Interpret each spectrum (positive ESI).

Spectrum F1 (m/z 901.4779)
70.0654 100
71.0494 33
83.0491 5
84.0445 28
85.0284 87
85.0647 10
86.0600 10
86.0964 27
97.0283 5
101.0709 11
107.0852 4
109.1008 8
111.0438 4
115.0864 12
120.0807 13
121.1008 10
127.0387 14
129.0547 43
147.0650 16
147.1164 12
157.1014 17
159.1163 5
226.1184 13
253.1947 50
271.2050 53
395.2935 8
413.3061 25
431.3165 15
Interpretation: By mass alone: 157.1014 C12H13+, 147.1164 C11H15+, 147.0650 C6H11O4+, 129.0547 C6H9O3+, 127.0387 C6H7O3+, 121.1008 C9H13+, 120.0807 C8H10N+, 115.0864 C5H11N2O+, 109.1008 C8H13+, 101.0709 C4H9N2O+, 86.0964 C5H12N+, 86.0600 C4H8NO+, 85.0647 C5H9O+, 85.0284 C4H5O2+, 84.0445 C4H6NO+, 71.0494 C4H7O+, 70.0654 C4H8N+. Retention time: 4.1 min.

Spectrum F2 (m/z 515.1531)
70.0654 4
109.0281 5 C6H5O2+
127.0390 4
145.0282 26 C9H5O2+
177.0545 100 C10H9O3+
178.0579 4
303.0856 5 C16H15O6+
Interpretation: Ion C26H27O11+, likely [M+H]+ of C26H26O11; structure open. Likely class: Cinnamic acids and derivatives. Confidence 0.71. Retention time: 4.1 min.
Chance of each structure for C26H28O12 [M+H-H2O]+: COc1cc(C=CC(=O)OC2C(O)C(O)C(O)C(OC(=O)C=Cc3ccc(O)c(OC)c3)C2O)ccc1O: 0.09; COc1cc(C=CC(=O)OC2C(O)C(O)C(OC(=O)C=Cc3ccc(O)c(OC)c3)C(O)C2O)ccc1O: 0.06; none of these: 0.85

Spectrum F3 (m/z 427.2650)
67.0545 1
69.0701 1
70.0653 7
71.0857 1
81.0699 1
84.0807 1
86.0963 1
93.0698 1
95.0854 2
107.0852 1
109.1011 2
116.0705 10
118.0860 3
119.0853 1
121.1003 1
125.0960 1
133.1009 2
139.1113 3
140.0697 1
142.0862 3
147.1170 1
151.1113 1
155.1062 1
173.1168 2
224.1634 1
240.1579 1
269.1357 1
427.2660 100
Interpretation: By mass alone: 173.1168 C9H17O3+, 155.1062 C9H15O2+, 151.1113 C10H15O+, 147.1170 C11H15+, 142.0862 C7H12NO2+, 139.1113 C9H15O+, 133.1009 C10H13+, 125.0960 C8H13O+, 119.0853 C9H11+, 118.0860 C5H12NO2+, 116.0705 C5H10NO2+, 109.1011 C8H13+, 107.0852 C8H11+, 95.0854 C7H11+, 93.0698 C7H9+, 86.0963 C5H12N+, 84.0807 C5H10N+, 81.0699 C6H9+, 71.0857 C5H11+, 70.0653 C4H8N+, 69.0701 C5H9+, 67.0545 C5H7+. Retention time: 4.1 min.

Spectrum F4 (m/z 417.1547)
55.0546 9 C4H7+
67.0545 12 C5H7+
79.0545 9 C6H7+
81.0701 15 C6H9+
86.0600 15
93.0699 8 C7H9+
95.0857 9 C7H11+
102.0913 57
104.1069 7
107.0856 8 C8H11+
109.1011 13 C8H13+
112.0755 9
124.0393 5
125.0960 5 C8H13O+
130.0860 24
133.1013 9 C10H13+
147.1167 5 C11H15+
167.0702 100 C9H11O3+
173.0593 18 C11H9O2+
173.1176 5 C9H17O3+
181.0492 56 C9H9O4+
191.0702 29 C11H11O3+
200.1642 12
230.1757 4
233.0814 11 C13H13O4+
255.0657 15 C15H11O4+
387.1447 5 C21H23O7+ (CH2O lost)
417.1558 11 precursor
Interpretation: Best ion formula, uncertain: C22H25O8+. Confidence 0.62. Retention time: 4.1 min.
Chance of each structure: Ciwujiatone, COc1cc(C(=O)C2COC(c3cc(OC)c(O)c(OC)c3)C2CO)cc(OC)c1O as [M+H-H2O]+: 0.18; COc1cc(C2OCC3C(c4cc(OC)c(O)c(OC)c4)OCC23)cc(C=O)c1O as [M+H]+: 0.05; COc1cc(C2OCC3C(c4cc(OC)c5c(c4)OCO5)OCC23)cc(OC)c1O as [M+H]+: 0.04; none of these: 0.73

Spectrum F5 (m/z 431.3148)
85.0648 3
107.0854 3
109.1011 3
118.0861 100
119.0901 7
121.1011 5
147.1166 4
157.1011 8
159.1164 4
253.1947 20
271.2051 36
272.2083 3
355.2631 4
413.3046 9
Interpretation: Best ion formula, uncertain: C27H43O4+. This scan alone may not settle the call. Some main peaks are unassigned, so the spectrum may be mixed. Retention time: 4.1 min.

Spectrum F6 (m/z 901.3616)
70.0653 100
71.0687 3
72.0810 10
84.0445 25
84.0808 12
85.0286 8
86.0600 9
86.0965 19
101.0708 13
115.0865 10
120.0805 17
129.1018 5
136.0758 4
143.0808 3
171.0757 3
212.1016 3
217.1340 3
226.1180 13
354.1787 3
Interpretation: By mass alone: 120.0805 C8H10N+, 115.0865 C5H11N2O+, 101.0708 C4H9N2O+, 86.0965 C5H12N+, 86.0600 C4H8NO+, 85.0286 C4H5O2+, 84.0808 C5H10N+, 84.0445 C4H6NO+, 72.0810 C4H10N+, 70.0653 C4H8N+. Retention time: 4.1 min.

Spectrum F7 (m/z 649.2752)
70.0654 40 C4H8N+
72.0811 7 C4H10N+
84.0448 6 C4H6NO+
84.0809 7 C5H10N+
86.0602 4 C4H8NO+
86.0967 20 C5H12N+
120.0809 6 C8H10N+
145.0277 5 C9H5O2+
147.0444 5 C9H7O2+
162.0552 15 C9H8NO2+
167.0703 34 C9H11O3+
177.0540 33 C10H9O3+
193.0651 7 C14H9O+
193.1216 5 C12H17O2+
201.0542 79 C12H9O3+
213.0541 29 C13H9O3+
231.0658 20 C13H11O4+
255.0661 5
303.0632 27
320.0681 6
335.0905 68 C20H15O5+
336.0940 4
355.1182 20 C20H19O6+
367.1176 100 C21H19O6+
368.1205 6
385.1300 6
444.2159 4 C28H30NO4+
473.2278 6 C25H33N2O7+
Interpretation: Ion C35H41N2O10+, likely [M+H]+ of C35H40N2O10; structure open. Confidence 0.82. Retention time: 4.2 min.
Chance of each structure for C35H40N2O10 [M+H]+: COc1cc(C=CC(=O)NCCCCNC(=O)C=Cc2cc(OC)c3c(c2)C(CO)C(c2cc(OC)c(O)c(OC)c2)O3)ccc1O (in silico): 0.10; none of these: 0.90

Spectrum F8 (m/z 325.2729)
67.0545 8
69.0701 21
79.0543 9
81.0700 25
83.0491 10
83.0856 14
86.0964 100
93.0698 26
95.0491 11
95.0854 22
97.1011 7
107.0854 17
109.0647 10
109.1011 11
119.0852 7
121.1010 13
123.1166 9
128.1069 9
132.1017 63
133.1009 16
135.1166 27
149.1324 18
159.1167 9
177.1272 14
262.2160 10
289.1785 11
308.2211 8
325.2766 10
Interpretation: By mass alone: 149.1324 C11H17+, 135.1166 C10H15+, 123.1166 C9H15+, 121.1010 C9H13+, 119.0852 C9H11+, 109.1011 C8H13+, 109.0647 C7H9O+, 107.0854 C8H11+, 97.1011 C7H13+, 95.0854 C7H11+, 95.0491 C6H7O+, 93.0698 C7H9+, 86.0964 C5H12N+, 83.0856 C6H11+, 83.0491 C5H7O+, 81.0700 C6H9+, 79.0543 C6H7+, 69.0701 C5H9+, 67.0545 C5H7+. Retention time: 4.2 min.

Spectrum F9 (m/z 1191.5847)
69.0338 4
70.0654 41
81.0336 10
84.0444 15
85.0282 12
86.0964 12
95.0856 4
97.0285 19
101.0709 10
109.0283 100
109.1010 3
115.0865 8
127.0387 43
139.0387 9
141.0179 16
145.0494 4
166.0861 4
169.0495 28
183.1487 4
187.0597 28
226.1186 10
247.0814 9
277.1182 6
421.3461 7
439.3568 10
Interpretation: By mass alone: 169.0495 C8H9O4+, 139.0387 C7H7O3+, 127.0387 C6H7O3+, 115.0865 C5H11N2O+, 109.0283 C6H5O2+, 101.0709 C4H9N2O+, 97.0285 C5H5O2+, 86.0964 C5H12N+, 85.0282 C4H5O2+, 84.0444 C4H6NO+, 81.0336 C5H5O+, 70.0654 C4H8N+. Retention time: 4.2 min.

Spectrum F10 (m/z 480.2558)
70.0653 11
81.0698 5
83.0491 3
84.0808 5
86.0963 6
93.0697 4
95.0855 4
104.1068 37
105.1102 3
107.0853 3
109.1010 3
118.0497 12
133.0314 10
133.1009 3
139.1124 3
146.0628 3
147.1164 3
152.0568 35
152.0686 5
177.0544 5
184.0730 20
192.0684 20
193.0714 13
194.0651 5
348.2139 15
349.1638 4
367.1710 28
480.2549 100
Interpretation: Losses from the precursor: C5H8O4 to 348.2139. By mass alone: 147.1164 C11H15+, 133.1009 C10H13+, 118.0497 C4H8NO3+, 109.1010 C8H13+, 107.0853 C8H11+, 104.1068 C5H14NO+, 95.0855 C7H11+, 93.0697 C7H9+, 86.0963 C5H12N+, 84.0808 C5H10N+, 83.0491 C5H7O+, 81.0698 C6H9+, 70.0653 C4H8N+. Retention time: 4.2 min.

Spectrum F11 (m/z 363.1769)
55.0545 1 C4H7+
67.0546 2 C5H7+
70.0654 1
72.0811 1
81.0699 3 C6H9+
91.0540 3 C7H7+
93.0700 2 C7H9+
95.0492 1 C6H7O+
95.0853 3 C7H11+
100.1119 5
105.0701 2 C8H9+
107.0855 3 C8H11+
109.1012 3 C8H13+
119.0852 2 C9H11+
125.0961 1 C8H13O+
133.1013 4 C10H13+
135.0798 1 C9H11O+
145.1007 2 C11H13+
147.1166 1 C11H15+
149.1324 1 C11H17+
159.1169 3 C12H15+
289.1790 3 C18H25O3+ (H3NaO3 lost)
301.1769 1 C17H26NaO3+ (CH2O3 lost)
318.2046 2
319.1879 14 C17H28NaO4+ (CO2 lost)
345.1672 2 C18H26NaO5+ (H2O lost)
345.2066 1
363.1776 100 precursor
Interpretation: Best ion formula, uncertain: C18H28NaO6+. Confidence 0.80. Retention time: 4.2 min.

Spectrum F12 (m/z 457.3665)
81.0699 10 C6H9+
93.0698 8 C7H9+
95.0854 27 C7H11+
105.0699 7 C8H9+
107.0854 17 C8H11+
109.1011 17 C8H13+
111.0802 6 C7H11O+
119.0854 12 C9H11+
121.1010 19 C9H13+
123.1165 8 C9H15+
133.1011 13 C10H13+
135.1167 12 C10H15+
144.1018 100
145.1048 12
147.1167 10 C11H15+
149.1324 16 C11H17+
159.1164 7 C12H15+
161.1324 11 C12H17+
163.1118 5 C11H15O+
163.1480 12 C12H19+
173.1324 6 C13H17+
175.1480 10 C13H19+
177.1636 12 C13H21+
187.1479 16 C14H19+
189.1636 16 C14H21+
201.1635 11 C15H21+
203.1793 18 C15H23+
205.1585 7 C14H21O+
Interpretation: The ion is C30H49O3+. Likely class: Prenol lipids. Confidence 1.00. Retention time: 4.2 min.

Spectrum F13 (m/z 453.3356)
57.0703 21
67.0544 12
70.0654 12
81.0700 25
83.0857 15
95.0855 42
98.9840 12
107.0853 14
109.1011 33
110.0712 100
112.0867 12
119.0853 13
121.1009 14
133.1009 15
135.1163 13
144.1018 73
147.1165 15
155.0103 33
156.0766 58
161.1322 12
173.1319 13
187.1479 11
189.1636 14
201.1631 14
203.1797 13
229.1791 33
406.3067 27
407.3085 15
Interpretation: By mass alone: 173.1319 C13H17+, 161.1322 C12H17+, 156.0766 C6H10N3O2+, 147.1165 C11H15+, 144.1018 C7H14NO2+, 135.1163 C10H15+, 133.1009 C10H13+, 121.1009 C9H13+, 119.0853 C9H11+, 112.0867 C5H10N3+, 110.0712 C5H8N3+, 109.1011 C8H13+, 107.0853 C8H11+, 95.0855 C7H11+, 83.0857 C6H11+, 81.0700 C6H9+, 70.0654 C4H8N+, 67.0544 C5H7+, 57.0703 C4H9+. Retention time: 4.2 min.

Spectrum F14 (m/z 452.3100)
57.0703 7 C4H9+
67.0545 6 C5H7+
70.0653 10 C4H8N+
81.0701 7 C6H9+
83.0855 5 C6H11+
84.0806 5 C5H10N+
86.0962 6 C5H12N+
93.0698 5 C7H9+
95.0602 7 C5H7N2+
95.0855 8 C7H11+
105.0699 2 C8H9+
107.0852 6 C8H11+
109.1011 7 C8H13+
110.0711 43 C5H8N3+
112.0868 5 C5H10N3+
119.0852 4 C9H11+
121.1009 5 C9H13+
133.1010 6 C10H13+
147.1167 5 C11H15+
149.1325 4 C11H17+
155.0101 5
156.0766 33 C6H10N3O2+
159.1167 2 C12H15+
189.1633 4 C14H21+
201.1633 4 C15H21+
229.1793 8 C13H25O3+
406.3053 21 C23H40N3O3+ (CH2O2 lost)
452.3113 100 precursor
Interpretation: Best ion formula, uncertain: C24H42N3O5+. This scan alone may not settle the call. Confidence 0.72. Retention time: 4.2 min.
Chance of each structure for C24H41N3O5 [M+H]+: O=C(O)CCCCCCCCCCCCCCCCC(=O)NC(Cc1cnc[nH]1)C(=O)O (in silico): 0.13; none of these: 0.87

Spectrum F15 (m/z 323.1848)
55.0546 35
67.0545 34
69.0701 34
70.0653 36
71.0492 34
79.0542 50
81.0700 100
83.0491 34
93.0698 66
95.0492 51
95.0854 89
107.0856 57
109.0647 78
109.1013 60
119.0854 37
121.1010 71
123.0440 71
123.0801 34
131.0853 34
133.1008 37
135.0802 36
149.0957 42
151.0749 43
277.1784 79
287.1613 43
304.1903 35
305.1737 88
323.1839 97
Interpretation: Losses from the precursor: H2O to 305.1737, CH2O2 to 277.1784. By mass alone: 149.0957 C10H13O+, 135.0802 C9H11O+, 133.1008 C10H13+, 131.0853 C10H11+, 123.0801 C8H11O+, 123.0440 C7H7O2+, 121.1010 C9H13+, 119.0854 C9H11+, 109.1013 C8H13+, 109.0647 C7H9O+, 107.0856 C8H11+, 95.0854 C7H11+, 95.0492 C6H7O+, 93.0698 C7H9+, 83.0491 C5H7O+, 81.0700 C6H9+, 79.0542 C6H7+, 71.0492 C4H7O+, 70.0653 C4H8N+, 69.0701 C5H9+, 67.0545 C5H7+, 55.0546 C4H7+. Retention time: 4.2 min.

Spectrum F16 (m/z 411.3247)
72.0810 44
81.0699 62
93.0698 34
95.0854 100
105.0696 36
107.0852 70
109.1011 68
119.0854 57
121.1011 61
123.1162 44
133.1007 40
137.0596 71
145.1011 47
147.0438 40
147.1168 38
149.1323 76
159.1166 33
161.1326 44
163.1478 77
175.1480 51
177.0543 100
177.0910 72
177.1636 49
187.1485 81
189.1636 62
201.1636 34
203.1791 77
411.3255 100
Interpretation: By mass alone: 163.1478 C12H19+, 161.1326 C12H17+, 159.1166 C12H15+, 149.1323 C11H17+, 147.1168 C11H15+, 145.1011 C11H13+, 133.1007 C10H13+, 123.1162 C9H15+, 121.1011 C9H13+, 119.0854 C9H11+, 109.1011 C8H13+, 107.0852 C8H11+, 105.0696 C8H9+, 95.0854 C7H11+, 93.0698 C7H9+, 81.0699 C6H9+, 72.0810 C4H10N+. Retention time: 4.2 min.

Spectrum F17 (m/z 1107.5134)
70.0653 58 C4H8N+
73.0286 11 C3H5O2+
84.0442 18 C4H6NO+
85.0284 37 C4H5O2+
86.0963 14 C5H12N+
91.0391 13 C3H7O3+
95.0854 11 C7H11+
97.0284 33 C5H5O2+
109.1011 10 C8H13+
111.0440 16 C6H7O2+
115.0390 15 C5H7O3+
136.0756 100 C8H10NO+
141.0179 29 C6H5O4+
145.0495 15 C6H9O4+
146.0597 21 C9H8NO+
159.0916 98 C10H11N2+
163.0598 14 C6H11O5+
169.0759 46 C11H9N2+
170.0597 10 C11H8NO+
201.1634 11 C15H21+
203.1794 11 C15H23+
226.1187 11 C10H16N3O3+
245.1290 14 C14H17N2O2+
273.1229 42 C15H17N2O3+
301.1537 18 C17H21N2O3+
318.1806 12 C17H24N3O3+
421.3452 27 C30H45O+
439.3585 18
Interpretation: Best ion formula, uncertain: C56H71N10O14+. Confidence 0.78. Retention time: 4.2 min.

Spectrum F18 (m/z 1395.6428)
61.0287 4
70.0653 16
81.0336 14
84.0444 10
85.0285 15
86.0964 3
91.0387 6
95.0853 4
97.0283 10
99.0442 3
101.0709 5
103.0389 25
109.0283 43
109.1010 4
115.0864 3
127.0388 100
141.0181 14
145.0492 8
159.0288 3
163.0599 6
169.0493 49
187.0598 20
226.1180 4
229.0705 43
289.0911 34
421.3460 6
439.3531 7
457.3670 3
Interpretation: By mass alone: 163.0599 C6H11O5+, 141.0181 C6H5O4+, 127.0388 C6H7O3+, 109.0283 C6H5O2+, 103.0389 C4H7O3+, 101.0709 C4H9N2O+, 97.0283 C5H5O2+, 91.0387 C3H7O3+, 85.0285 C4H5O2+, 84.0444 C4H6NO+, 81.0336 C5H5O+, 70.0653 C4H8N+. Retention time: 4.2 min.

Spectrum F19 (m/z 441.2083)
70.0655 4
81.0700 4 C6H9+
84.0805 2
93.0695 2 C7H9+
95.0855 7 C7H11+
105.0695 2
107.0855 4 C8H11+
109.1012 5 C8H13+
119.0853 3 C9H11+
121.1009 4 C9H13+
133.0313 2
133.1011 3 C10H13+
135.1165 3 C10H15+
145.0282 12 C9H5O2+
147.1172 3 C11H15+
149.1325 3 C11H17+
161.1327 3 C12H17+
163.1477 2 C12H19+
177.0545 47 C10H9O3+
203.1793 2 C15H23+
209.1146 23 C10H18NaO3+
211.0939 56 C9H16NaO4+
212.0967 2
253.1046 7 C11H18NaO5+
265.1541 11
271.1154 4 C11H20NaO6+
379.2085 5 C19H32NaO6+ (CH2O3 lost)
441.2068 100 precursor
Interpretation: Ion C20H34NaO9+, likely [M+Na]+ of C20H34O9; structure open. Confidence 0.82. Retention time: 4.3 min.

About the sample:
Source given for the study: C57BL/6N
MS platform: Q Exactive
Method: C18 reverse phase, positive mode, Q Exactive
Time: necropsy
Material: control food
Extract: methanol-water (1:1)
Latitude and longitude as deposited: 42.06 N, 87.67 W
Project: ONR Primary - Stool
